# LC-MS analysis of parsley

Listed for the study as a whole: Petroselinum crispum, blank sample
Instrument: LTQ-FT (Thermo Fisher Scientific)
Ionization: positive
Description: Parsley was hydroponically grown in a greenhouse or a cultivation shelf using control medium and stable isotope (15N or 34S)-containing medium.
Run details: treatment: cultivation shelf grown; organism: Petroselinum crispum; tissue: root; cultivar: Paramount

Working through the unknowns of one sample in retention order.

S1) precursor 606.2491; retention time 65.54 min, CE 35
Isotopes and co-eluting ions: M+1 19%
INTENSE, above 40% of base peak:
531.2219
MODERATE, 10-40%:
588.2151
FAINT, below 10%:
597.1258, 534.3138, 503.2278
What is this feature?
Formula candidates: C28H41NNaO12+ (85% of fragment height). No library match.

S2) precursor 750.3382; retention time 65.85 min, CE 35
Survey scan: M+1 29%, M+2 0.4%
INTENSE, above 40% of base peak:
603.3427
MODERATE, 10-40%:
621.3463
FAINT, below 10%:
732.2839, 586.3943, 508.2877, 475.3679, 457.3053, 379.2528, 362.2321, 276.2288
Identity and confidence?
Formula candidates: C34H58NO13P2+ (92% of fragment height). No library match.

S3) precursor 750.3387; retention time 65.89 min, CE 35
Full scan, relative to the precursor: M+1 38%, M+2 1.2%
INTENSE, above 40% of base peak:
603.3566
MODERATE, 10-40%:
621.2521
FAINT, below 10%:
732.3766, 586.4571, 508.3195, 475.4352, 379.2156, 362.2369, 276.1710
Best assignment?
Formula candidates: C43H48N3O9+ (78% of fragment height). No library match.

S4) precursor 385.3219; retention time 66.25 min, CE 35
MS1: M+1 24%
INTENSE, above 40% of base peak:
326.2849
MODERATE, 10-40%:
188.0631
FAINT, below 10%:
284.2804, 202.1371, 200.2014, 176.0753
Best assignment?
Formula candidates: C25H41N2O+ (57% of fragment height). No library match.

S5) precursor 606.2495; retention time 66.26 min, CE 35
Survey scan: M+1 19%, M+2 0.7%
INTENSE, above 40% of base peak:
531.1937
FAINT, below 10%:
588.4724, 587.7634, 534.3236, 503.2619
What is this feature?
No confident formula. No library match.

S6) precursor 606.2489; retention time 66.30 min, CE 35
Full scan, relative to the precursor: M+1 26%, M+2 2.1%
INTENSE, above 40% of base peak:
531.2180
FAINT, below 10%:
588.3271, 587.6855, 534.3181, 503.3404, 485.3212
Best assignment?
Neutral losses: C2H5NO2 to 531.2180. Formula candidates: C37H36NO7+ (51% of fragment height). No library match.

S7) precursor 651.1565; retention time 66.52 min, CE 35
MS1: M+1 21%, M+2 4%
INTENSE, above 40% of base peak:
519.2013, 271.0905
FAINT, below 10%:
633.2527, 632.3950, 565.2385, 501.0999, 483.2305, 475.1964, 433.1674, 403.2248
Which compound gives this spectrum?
Formula candidates: C21H37N2O17P2+ (83% of fragment height). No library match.

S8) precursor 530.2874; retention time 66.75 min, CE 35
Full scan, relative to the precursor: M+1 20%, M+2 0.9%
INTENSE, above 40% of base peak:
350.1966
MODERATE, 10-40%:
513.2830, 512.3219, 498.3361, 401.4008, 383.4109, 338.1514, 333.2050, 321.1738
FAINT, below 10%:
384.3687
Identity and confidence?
Formula candidates: C26H45NO8P+ (41% of fragment height). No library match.

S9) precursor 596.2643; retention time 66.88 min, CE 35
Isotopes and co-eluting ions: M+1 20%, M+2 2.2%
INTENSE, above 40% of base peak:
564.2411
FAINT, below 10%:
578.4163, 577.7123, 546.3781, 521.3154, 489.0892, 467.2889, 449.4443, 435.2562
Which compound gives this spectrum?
Formula candidates: C31H43NNaO7S+ (60% of fragment height). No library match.

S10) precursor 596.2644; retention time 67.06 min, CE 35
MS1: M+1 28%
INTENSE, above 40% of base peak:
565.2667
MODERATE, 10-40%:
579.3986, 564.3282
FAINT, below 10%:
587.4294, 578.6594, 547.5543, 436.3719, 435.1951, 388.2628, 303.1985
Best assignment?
Formula candidates: C34H40F2NO4S+ (44% of fragment height). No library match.

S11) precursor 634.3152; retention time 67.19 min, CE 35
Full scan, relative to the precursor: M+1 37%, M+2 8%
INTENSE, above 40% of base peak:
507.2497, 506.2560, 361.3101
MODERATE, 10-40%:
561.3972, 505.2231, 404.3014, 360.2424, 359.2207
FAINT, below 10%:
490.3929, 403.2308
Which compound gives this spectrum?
Formula candidates: C32H48N3O8S+ (75% of fragment height). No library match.

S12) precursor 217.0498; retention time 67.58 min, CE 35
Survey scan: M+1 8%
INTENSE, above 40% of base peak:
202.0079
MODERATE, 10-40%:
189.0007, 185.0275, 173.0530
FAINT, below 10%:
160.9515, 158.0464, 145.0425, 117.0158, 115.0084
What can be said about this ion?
Reads as iron adduct ion (FeC6H18O3Na+). This scan alone may not settle the call. (p = 0.74)

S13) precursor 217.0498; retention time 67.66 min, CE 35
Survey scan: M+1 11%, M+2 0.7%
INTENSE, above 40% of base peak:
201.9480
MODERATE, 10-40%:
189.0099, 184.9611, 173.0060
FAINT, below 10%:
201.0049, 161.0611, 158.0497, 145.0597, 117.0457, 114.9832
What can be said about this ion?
Reads as iron adduct ion (FeC6H18O3Na+). This scan alone may not settle the call. (p = 0.74)

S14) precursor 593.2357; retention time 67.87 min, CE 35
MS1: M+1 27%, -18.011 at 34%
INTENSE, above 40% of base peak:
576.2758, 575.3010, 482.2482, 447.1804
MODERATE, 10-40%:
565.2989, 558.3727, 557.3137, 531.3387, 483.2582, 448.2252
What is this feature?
Ion formula probably C31H38NaO10+. Some main peaks are unassigned, so the spectrum may be mixed.

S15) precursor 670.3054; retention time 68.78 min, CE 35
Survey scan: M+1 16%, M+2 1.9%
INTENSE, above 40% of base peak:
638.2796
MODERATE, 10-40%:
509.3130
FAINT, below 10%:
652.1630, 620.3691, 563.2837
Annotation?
Neutral losses: CH4O to 638.2796. Formula candidates: C32H48NO14+ (83% of fragment height). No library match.

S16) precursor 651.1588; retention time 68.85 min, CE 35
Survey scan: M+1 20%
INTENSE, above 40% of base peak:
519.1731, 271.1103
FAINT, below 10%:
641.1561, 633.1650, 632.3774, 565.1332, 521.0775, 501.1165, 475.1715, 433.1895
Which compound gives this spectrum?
Formula candidates: C26H37O15P2+ (85% of fragment height). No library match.

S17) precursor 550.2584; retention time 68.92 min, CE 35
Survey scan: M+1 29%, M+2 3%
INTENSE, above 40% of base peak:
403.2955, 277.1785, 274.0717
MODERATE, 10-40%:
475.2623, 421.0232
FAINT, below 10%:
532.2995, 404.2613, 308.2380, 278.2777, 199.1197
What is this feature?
Formula candidates: C27H40N3O7S+ (71% of fragment height). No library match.

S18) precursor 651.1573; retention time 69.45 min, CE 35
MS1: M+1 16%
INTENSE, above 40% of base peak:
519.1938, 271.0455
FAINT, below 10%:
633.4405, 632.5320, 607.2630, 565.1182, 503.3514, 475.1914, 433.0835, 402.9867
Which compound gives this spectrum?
Formula candidates: C21H37N2O17P2+ (75% of fragment height). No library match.

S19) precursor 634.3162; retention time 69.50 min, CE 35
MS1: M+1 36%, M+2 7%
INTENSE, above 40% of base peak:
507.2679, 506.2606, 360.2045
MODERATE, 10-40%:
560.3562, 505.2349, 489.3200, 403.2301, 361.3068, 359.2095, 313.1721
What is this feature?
Formula candidates: C32H48N3O8S+ (90% of fragment height). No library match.

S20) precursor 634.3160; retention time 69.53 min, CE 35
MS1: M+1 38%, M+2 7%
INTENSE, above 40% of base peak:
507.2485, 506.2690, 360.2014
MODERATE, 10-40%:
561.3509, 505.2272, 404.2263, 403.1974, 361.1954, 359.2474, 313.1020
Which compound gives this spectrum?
Formula candidates: C32H48N3O8S+ (86% of fragment height). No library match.

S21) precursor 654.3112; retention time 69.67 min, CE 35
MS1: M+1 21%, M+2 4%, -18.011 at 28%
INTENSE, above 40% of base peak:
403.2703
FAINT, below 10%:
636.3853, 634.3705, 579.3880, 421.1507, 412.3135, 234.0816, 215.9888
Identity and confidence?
No confident formula. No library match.

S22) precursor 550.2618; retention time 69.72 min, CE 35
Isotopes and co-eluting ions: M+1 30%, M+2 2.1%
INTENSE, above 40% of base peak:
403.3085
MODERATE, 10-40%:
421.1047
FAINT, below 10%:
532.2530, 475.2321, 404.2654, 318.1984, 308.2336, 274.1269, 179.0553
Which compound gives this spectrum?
Formula candidates: C26H41NNaO10+ (85% of fragment height). The first would be C26H41NO10 as [M+Na]+. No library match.

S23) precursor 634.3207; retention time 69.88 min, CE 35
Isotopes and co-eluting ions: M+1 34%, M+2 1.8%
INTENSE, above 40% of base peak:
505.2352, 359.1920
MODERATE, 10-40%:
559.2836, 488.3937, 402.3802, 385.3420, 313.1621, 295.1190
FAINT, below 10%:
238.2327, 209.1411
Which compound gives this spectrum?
No confident formula. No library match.

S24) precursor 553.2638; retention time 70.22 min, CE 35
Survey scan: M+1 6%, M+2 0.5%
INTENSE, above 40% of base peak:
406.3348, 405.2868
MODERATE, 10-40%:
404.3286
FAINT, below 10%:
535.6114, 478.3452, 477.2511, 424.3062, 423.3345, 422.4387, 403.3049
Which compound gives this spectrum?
Formula candidates: C23H46N4O5PS2+ (81% of fragment height). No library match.

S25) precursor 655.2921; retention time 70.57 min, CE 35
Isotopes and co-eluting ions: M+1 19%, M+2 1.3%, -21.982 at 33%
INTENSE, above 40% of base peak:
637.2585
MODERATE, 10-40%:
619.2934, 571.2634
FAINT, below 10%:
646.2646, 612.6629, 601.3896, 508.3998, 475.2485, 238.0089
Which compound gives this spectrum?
No confident formula. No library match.

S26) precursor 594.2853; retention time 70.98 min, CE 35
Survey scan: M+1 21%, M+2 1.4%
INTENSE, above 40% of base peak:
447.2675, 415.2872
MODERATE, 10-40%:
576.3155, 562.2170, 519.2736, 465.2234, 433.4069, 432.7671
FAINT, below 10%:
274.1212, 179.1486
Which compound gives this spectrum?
Formula candidates: C37H40NO6+ (58% of fragment height). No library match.

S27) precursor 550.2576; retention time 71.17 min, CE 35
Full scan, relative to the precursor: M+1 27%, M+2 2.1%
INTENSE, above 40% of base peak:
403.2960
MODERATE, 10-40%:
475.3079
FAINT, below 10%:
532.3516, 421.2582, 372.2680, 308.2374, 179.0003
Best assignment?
Formula candidates: C27H40N3O7S+ (73% of fragment height). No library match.

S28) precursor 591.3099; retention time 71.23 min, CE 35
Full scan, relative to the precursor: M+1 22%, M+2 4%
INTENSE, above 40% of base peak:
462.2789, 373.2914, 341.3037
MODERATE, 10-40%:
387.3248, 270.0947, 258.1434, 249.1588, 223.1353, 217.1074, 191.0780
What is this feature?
Formula candidates: C31H47N2O7S+ (85% of fragment height). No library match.

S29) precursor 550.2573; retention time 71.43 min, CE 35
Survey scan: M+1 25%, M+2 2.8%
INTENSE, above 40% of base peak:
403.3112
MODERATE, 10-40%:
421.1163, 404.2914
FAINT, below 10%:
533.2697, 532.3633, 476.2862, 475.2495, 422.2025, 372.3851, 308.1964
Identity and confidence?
Formula candidates: C23H46NNaO8PS+ (72% of fragment height). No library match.

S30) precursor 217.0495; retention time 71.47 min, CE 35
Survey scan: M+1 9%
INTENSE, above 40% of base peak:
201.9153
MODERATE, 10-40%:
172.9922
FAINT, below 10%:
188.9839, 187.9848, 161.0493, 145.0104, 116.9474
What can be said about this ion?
Ion formula probably C12H9O4+. This scan alone may not settle the call. Some main peaks are unassigned, so the spectrum may be mixed.

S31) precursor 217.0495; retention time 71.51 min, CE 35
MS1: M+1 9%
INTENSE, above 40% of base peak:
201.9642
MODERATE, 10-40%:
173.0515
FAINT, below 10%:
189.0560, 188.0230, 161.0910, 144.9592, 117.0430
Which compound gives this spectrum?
Ion formula probably C12H9O4+. This scan alone may not settle the call. Some main peaks are unassigned, so the spectrum may be mixed.

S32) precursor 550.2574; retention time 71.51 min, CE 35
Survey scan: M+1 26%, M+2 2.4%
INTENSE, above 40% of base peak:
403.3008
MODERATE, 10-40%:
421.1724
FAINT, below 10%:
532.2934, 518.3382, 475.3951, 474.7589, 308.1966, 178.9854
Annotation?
No confident formula. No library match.

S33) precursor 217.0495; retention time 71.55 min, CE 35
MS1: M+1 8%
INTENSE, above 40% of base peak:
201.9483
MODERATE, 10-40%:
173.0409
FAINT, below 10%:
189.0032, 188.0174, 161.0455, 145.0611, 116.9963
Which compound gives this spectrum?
Ion formula probably C12H9O4+. This scan alone may not settle the call. Some main peaks are unassigned, so the spectrum may be mixed.

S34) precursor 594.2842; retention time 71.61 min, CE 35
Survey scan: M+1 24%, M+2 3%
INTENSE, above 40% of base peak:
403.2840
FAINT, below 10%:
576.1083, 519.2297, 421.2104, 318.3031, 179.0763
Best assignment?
Formula candidates: C29H44N3O8S+ (90% of fragment height). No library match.
